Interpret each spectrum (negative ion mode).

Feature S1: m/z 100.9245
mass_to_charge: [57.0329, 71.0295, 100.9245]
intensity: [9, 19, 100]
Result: Likely inorganic or metal-containing ion. A better scan would help confirm this. Confidence 0.76. The spectrum may be mixed. RT 1695 s. Collision energy 21.5.

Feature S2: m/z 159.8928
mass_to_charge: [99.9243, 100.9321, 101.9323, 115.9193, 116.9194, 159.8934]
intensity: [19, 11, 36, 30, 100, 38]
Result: Likely inorganic or metal-containing ion. Confidence 0.80. The spectrum may be mixed. RT 1695 s. Collision energy 21.5.

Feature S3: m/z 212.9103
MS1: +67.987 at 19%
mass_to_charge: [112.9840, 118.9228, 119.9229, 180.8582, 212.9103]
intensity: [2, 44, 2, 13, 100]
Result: Likely inorganic or metal-containing ion. Confidence 0.80. RT 1696 s. Collision energy 21.5.

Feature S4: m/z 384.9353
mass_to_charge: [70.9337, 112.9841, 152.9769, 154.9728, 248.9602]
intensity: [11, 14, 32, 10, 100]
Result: Likely inorganic or metal-containing ion. Confidence 0.80. RT 1696 s. Collision energy 21.5.

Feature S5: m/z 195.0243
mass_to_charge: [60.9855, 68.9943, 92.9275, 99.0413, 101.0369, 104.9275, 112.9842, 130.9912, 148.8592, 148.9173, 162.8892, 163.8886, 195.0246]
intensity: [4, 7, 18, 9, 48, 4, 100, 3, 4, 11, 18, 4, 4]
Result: Likely inorganic or metal-containing ion. Confidence 0.80. The spectrum may be mixed. RT 1696 s. Collision energy 21.5.

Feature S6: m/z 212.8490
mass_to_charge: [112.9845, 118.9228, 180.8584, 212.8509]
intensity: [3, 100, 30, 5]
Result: Likely inorganic or metal-containing ion. Confidence 0.80. The spectrum may be mixed. RT 1696 s. Collision energy 21.5.

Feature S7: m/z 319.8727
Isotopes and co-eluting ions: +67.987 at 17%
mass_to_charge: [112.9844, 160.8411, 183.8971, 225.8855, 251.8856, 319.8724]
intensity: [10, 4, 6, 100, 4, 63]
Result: Likely inorganic or metal-containing ion. Confidence 0.80. RT 1696 s. Collision energy 21.5.

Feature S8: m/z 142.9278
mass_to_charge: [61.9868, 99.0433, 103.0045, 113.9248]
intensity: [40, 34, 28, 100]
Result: Likely inorganic or metal-containing ion. A better scan would help confirm this. Confidence 0.78. The spectrum may be mixed. RT 1697 s. Collision energy 21.5.

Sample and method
Organism: Solanum lycopersicum
Instrument: Thermo Q Exactive Plus Orbitrap
Preparation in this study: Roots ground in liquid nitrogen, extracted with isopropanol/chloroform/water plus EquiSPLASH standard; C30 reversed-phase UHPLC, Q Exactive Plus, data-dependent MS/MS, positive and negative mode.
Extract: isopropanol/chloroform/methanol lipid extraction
Strain: Moneymaker
Treatment: hypoxia (48 h waterlogging)
Material: roots
Method: C30 reversed phase, negative mode
Project: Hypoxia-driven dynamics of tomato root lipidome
